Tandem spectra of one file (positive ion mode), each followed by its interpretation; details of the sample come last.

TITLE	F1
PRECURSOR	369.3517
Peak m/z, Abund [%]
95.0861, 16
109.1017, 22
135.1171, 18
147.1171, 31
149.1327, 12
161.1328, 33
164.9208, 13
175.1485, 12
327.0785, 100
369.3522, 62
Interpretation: The ion is C27H45+. Class: Steroids and steroid derivatives. (p = 1.00). Retention 774 s. Collision energy 27.5.
Chance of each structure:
  Cholesterol, CC(C)CCCC(C)C1CCC2C3CC=C4CC(O)CCC4(C)C3CCC12C as [M+H-H2O]+, p=0.30
  5-beta-cholestan-3-beta,6-beta-diol, CC(C)CCCC(C)C1CCC2C3CC(O)C4CC(O)CCC4(C)C3CCC12C as [M+H-2H2O]+, p=0.09
  CC(C)CCCC(C)C1CCC2C3CCC4CC(O)CC(O)C4(C)C3CCC12C as [M+H-2H2O]+, p=0.04
  5beta-cholestane-3alpha,7alpha-diol, CC(C)CCCC(C)C1CCC2C3C(O)CC4CC(O)CCC4(C)C3CCC12C as [M+H-2H2O]+, p=0.03
  none of these, p=0.54
Peak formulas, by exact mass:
  m/z 95.0861 C7H11+
  m/z 109.1017 C8H13+
  m/z 135.1171 C10H15+
  m/z 147.1171 C11H15+
  m/z 149.1327 C11H17+
  m/z 161.1328 C12H17+
  m/z 175.1485 C13H19+
  m/z 369.3522 precursor

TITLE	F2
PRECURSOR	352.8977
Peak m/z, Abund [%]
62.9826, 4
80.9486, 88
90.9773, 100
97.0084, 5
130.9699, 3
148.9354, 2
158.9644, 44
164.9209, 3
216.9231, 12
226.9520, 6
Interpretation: Likely inorganic or metal-containing ion. (p = 0.80). Retention 774 s. Collision energy 27.5.

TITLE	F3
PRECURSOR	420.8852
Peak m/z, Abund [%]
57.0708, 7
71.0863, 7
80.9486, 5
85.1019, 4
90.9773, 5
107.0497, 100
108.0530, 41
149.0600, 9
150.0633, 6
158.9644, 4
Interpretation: Likely inorganic or metal-containing ion. This scan alone may not settle the call. (p = 0.78). Retention 774 s. Collision energy 27.5.

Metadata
Species: Homo sapiens
Mass spectrometer: Thermo Q Exactive Orbitrap
Time: day 6
Strain: TERT-hWA
Method: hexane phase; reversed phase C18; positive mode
Material: Adipocyte spheroids
Treatment: adipogenic differentiation cocktail
Extract: hexane phase
Study: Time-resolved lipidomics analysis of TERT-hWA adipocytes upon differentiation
